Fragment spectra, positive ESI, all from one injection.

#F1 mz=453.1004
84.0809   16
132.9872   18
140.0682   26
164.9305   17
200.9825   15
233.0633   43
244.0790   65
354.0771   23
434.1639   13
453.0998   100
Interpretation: [2M+Na]+ of C5H14NO6P; a weak lead is glycerol-3-phosphoethanolamine, NCCOP(=O)(O)OCC(O)CO or something close to it. This ion alone may not settle the call. Estimated probability 0.52. Observed at 17 s.

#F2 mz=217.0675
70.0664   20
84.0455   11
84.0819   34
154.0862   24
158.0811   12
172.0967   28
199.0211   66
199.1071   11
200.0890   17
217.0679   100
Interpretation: Unassigned. Observed at 18 s.

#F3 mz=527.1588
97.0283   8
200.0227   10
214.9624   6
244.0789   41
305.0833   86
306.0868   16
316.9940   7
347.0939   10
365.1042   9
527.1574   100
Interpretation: Precursor loses C6H12O6 to 347.0939. Composition C18H32NaO16+; not identified further. Class: Organooxygen compounds. This scan alone may not settle the call. Estimated probability 0.96. Observed at 19 s.

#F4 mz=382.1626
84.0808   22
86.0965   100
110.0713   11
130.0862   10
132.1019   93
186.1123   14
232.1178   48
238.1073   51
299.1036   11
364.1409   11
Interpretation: Fragments with one fitting formula: 86.0965 C5H12N+, 84.0808 C5H10N+. Commonly read as 86.0965 (leucine or isoleucine immonium), 84.0808 (lysine or pipecolate immonium), though other structures fit. Formula candidates: C15H29NO8P+ (86% of fragment height); C14H28N3O7S+ (96% of fragment height); C17H24N3O7+ (86% of fragment height). Observed at 23 s.

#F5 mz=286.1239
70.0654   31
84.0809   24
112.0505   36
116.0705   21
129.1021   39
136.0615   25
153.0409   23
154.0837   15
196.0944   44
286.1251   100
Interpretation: Ion formula probably C11H21NNaO6+. This ion alone may not settle the call. Estimated probability 0.74. Observed at 28 s.

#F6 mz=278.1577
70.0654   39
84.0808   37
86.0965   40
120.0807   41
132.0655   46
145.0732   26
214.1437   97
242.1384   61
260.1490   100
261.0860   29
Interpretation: Likely formula C12H23NO6 ([M+H]+, ion C12H24NO6+). This scan alone may not settle the call. Estimated probability 0.88. Observed at 35 s.

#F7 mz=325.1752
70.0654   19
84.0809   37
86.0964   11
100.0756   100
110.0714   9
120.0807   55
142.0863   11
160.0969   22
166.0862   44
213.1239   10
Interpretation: Ion formula probably C16H25N2O5+. This ion alone may not settle the call. Estimated probability 0.62. Observed at 35 s.

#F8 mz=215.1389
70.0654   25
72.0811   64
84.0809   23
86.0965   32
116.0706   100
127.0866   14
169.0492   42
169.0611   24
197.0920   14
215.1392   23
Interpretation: Precursor loses C5H7NO3 to 86.0965. Fragment formulas: 116.0706 C5H10NO2+, 86.0965 C5H12N+, 72.0811 C4H10N+. Likely formula C10H18N2O3 ([M+H]+, ion C10H19N2O3+). Class: Carboxylic acids and derivatives. Estimated probability 0.86. Observed at 38 s.

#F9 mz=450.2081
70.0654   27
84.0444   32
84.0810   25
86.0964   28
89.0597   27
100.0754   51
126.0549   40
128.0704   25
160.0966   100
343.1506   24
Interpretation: Fragments with one fitting formula: 89.0597 C4H9O2+, 86.0964 C5H12N+, 84.0810 C5H10N+, 84.0444 C4H6NO+, 70.0654 C4H8N+. Commonly read as 89.0597 (polyethylene glycol unit), 86.0964 (leucine or isoleucine immonium), 84.0810 (lysine or pipecolate immonium), though other structures fit. Formula candidates: C18H32N3O10+ (97% of fragment height). Observed at 39 s.

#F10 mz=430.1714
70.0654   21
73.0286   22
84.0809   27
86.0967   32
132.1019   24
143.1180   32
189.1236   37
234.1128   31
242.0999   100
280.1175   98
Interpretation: Likely formula C19H27NO10 ([M+H]+, ion C19H28NO10+). This scan alone may not settle the call. Estimated probability 0.88. Observed at 40 s.

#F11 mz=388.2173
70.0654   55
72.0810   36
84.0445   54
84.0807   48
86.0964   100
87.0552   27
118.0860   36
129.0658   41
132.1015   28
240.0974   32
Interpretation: Ion formula probably C16H30N5O6+. Estimated probability 0.56. Observed at 50 s.

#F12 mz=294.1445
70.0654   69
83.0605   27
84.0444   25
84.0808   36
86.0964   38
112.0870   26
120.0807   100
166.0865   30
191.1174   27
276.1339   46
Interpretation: Precursor loses H2O to 276.1339. Fragments: 276.1339 C14H18N3O3+, 120.0807 C8H10N+, 86.0964 C5H12N+, 70.0654 C4H8N+. [M+H]+ of C14H19N3O4; a weak lead is Gln-Phe, NC(=O)CCC(N)C(=O)NC(Cc1ccccc1)C(=O)O or something close to it. Class: Carboxylic acids and derivatives. Estimated probability 0.62. Observed at 53 s.
Candidates for C14H19N3O4 [M+H]+, with the chance of each: 0.62 Gln-Phe, NC(=O)CCC(N)C(=O)NC(Cc1ccccc1)C(=O)O; 0.38 not listed

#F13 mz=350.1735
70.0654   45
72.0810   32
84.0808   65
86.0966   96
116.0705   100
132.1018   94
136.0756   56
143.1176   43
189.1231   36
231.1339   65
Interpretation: Likely formula C14H27N3O5S ([M+H]+, ion C14H28N3O5S+). This scan alone may not settle the call. Estimated probability 0.90. Observed at 58 s.

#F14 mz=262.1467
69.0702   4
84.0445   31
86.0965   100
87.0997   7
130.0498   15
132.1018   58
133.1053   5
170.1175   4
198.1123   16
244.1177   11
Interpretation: Ion formula probably C11H21N2O5+. The selected precursor is its M+1 isotope peak. Estimated probability 0.53. Observed at 59 s.

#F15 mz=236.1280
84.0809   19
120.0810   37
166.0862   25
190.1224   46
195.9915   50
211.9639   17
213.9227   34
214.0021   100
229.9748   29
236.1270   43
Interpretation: Precursor loses CH2O2 to 190.1224. Main product ions: 190.1224 C12H16NO+, 166.0862 C9H12NO2+, 120.0810 C8H10N+, 84.0809 C5H10N+. Likely formula C13H17NO3 ([M+H]+, ion C13H18NO3+). Much of the strong signal is not assigned to this ion. Observed at 67 s.

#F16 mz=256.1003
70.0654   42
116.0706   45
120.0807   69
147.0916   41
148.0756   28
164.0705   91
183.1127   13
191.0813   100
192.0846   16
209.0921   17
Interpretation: Fragments with one fitting formula: 120.0807 C8H10N+, 116.0706 C5H10NO2+, 70.0654 C4H8N+. Commonly read as 120.0807 (phenylalanine immonium), 70.0654 (proline immonium), though other structures fit. Observed at 69 s.

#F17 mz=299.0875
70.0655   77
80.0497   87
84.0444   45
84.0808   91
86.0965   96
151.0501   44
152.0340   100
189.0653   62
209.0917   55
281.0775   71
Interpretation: Precursor loses H2O to 281.0775. Formula candidates: C12H15N2O7+ (93% of fragment height). The first would be C12H14N2O7 as [M+H]+. Under C12H15N2O7+: peaks explained: 152.0340 C7H6NO3+, 84.0808 C5H10N+, 80.0497 C5H6N+, 70.0655 C4H8N+. Observed at 71 s.

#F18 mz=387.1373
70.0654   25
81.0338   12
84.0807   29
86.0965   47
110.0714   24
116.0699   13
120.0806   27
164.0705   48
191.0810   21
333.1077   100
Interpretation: Fragments with one fitting formula: 120.0806 C8H10N+, 116.0699 C5H10NO2+, 86.0965 C5H12N+, 84.0807 C5H10N+, 70.0654 C4H8N+. Commonly read as 120.0806 (phenylalanine immonium), 86.0965 (leucine or isoleucine immonium), 84.0807 (lysine or pipecolate immonium), though other structures fit. Formula candidates: C16H23N2O9+ (90% of fragment height). Observed at 81 s.

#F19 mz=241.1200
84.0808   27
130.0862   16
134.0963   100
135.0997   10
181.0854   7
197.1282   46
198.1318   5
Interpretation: Fragments with one fitting formula: 134.0963 C9H12N+, 84.0808 C5H10N+. Commonly read as 84.0808 (lysine or pipecolate immonium), though other structures fit. Observed at 86 s.

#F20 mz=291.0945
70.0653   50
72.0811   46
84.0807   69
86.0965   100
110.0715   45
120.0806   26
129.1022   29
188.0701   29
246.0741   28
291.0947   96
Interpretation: Precursor loses CH3NO to 246.0741. Assigned ions: 86.0965 C5H12N+, 84.0807 C5H10N+. Ion formula probably C12H16N2NaO5+. Estimated probability 0.53. Observed at 101 s.

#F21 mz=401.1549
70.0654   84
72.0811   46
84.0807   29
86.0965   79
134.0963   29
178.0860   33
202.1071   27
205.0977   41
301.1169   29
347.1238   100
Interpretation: Precursor loses 3 H2O to 347.1238. Fragments with one fitting formula: 134.0963 C9H12N+, 86.0965 C5H12N+, 84.0807 C5H10N+, 72.0811 C4H10N+, 70.0654 C4H8N+. Commonly read as 86.0965 (leucine or isoleucine immonium), 84.0807 (lysine or pipecolate immonium), 70.0654 (proline immonium), though other structures fit. Formula candidates: C17H25N2O9+ (89% of fragment height). Observed at 104 s.

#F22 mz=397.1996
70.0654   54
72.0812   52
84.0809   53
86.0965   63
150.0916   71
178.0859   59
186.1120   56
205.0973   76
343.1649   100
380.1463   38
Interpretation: Likely formula C19H28N2O7 ([M+H]+, ion C19H29N2O7+). Estimated probability 0.87. Observed at 104 s.

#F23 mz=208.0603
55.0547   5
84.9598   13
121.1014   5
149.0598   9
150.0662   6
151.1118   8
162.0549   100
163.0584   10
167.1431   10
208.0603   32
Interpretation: Precursor loses CH2O2 to 162.0549. Main product ions: 162.0549 C9H8NO2+, 149.0598 C9H9O2+, 55.0547 C4H7+. Likely formula C10H9NO4 ([M+H]+, ion C10H10NO4+). Estimated probability 0.90. Observed at 110 s.

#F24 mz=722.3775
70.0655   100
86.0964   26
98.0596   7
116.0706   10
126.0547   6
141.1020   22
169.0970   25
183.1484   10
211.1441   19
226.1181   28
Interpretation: Fragments with one fitting formula: 116.0706 C5H10NO2+, 86.0964 C5H12N+, 70.0655 C4H8N+. Commonly read as 86.0964 (leucine or isoleucine immonium), 70.0655 (proline immonium), though other structures fit. Observed at 114 s.

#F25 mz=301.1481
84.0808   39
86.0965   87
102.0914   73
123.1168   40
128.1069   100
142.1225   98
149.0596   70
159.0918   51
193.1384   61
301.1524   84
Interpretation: Fragments with one fitting formula: 159.0918 C10H11N2+, 123.1168 C9H15+, 86.0965 C5H12N+, 84.0808 C5H10N+. Commonly read as 159.0918 (tryptophan immonium), 86.0965 (leucine or isoleucine immonium), 84.0808 (lysine or pipecolate immonium), though other structures fit. Observed at 127 s.

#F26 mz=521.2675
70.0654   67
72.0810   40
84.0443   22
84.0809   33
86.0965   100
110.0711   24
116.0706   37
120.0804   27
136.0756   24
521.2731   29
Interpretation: Ion formula probably C24H37N6O7+. This scan alone may not settle the call. Estimated probability 0.60. Observed at 139 s.

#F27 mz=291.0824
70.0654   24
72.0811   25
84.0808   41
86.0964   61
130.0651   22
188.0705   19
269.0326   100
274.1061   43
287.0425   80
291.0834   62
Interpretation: Fragments with one fitting formula: 86.0964 C5H12N+, 84.0808 C5H10N+, 72.0811 C4H10N+, 70.0654 C4H8N+. Commonly read as 86.0964 (leucine or isoleucine immonium), 84.0808 (lysine or pipecolate immonium), 70.0654 (proline immonium), though other structures fit. Observed at 143 s.

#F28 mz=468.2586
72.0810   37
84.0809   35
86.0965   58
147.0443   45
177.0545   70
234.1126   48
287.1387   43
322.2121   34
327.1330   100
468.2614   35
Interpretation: Fragments with one fitting formula: 86.0965 C5H12N+, 84.0809 C5H10N+, 72.0810 C4H10N+. Commonly read as 86.0965 (leucine or isoleucine immonium), 84.0809 (lysine or pipecolate immonium), though other structures fit. Observed at 153 s.

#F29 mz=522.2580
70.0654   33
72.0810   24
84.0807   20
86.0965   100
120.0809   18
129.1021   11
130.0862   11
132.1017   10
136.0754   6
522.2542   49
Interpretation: Ion formula probably C27H37N3NaO6+. This ion alone may not settle the call. Estimated probability 0.62. Observed at 159 s.

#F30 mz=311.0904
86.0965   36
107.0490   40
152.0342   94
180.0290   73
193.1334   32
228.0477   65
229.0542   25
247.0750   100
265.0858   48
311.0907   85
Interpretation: Probably not a sample metabolite as such: calcium adduct ion, CaC12H19N2O5+. Estimated probability 0.54. Observed at 161 s.

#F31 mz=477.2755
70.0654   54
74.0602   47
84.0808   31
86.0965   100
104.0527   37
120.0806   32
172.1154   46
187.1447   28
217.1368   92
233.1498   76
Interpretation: Main product ions: 233.1498 C10H21N2O4+, 217.1368 C10H21N2OS+, 86.0965 C5H12N+. [M+H]+ of C21H40N4O6S; a weak lead is CCC(C)C(NC(=O)C(N)CCSC)C(=O)NC(C(=O)NC(CC(C)C)C(=O)O)C(C)O or something close to it. Class: Carboxylic acids and derivatives. Estimated probability 0.52. Observed at 161 s.

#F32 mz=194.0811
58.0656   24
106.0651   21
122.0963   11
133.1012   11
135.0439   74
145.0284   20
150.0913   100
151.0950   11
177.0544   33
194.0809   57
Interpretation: Precursor loses NH3 to 177.0544, CO2 to 150.0913. Peaks explained: 177.0544 C10H9O3+, 150.0913 C9H12NO+, 135.0439 C8H7O2+. Ion formula probably C10H12NO3+. Estimated probability 0.54. Observed at 163 s.

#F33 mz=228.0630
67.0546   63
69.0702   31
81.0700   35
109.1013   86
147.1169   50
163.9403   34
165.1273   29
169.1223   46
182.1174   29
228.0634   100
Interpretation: Composition C11H11NNaO3+; not identified further. This ion alone may not settle the call. Observed at 164 s.

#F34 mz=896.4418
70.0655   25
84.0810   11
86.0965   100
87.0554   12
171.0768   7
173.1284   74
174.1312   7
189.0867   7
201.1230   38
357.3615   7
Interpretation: Fragment formulas: 201.1230 C9H17N2O3+, 173.1284 C8H17N2O2+, 86.0965 C5H12N+. Ion formula probably C39H62N9O15+. Estimated probability 0.66. Observed at 168 s.

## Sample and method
Organism or sample type: Mus musculus
Mass spectrometer: Q Exactive
Preparation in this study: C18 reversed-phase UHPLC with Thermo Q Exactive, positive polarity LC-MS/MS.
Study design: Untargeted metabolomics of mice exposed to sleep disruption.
Strain: C57BL/6N
Method: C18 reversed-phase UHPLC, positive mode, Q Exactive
Treatment: sleep disruption (group not specified)
Dataset: ONR MouseStudy
Tags: Sleep disruption
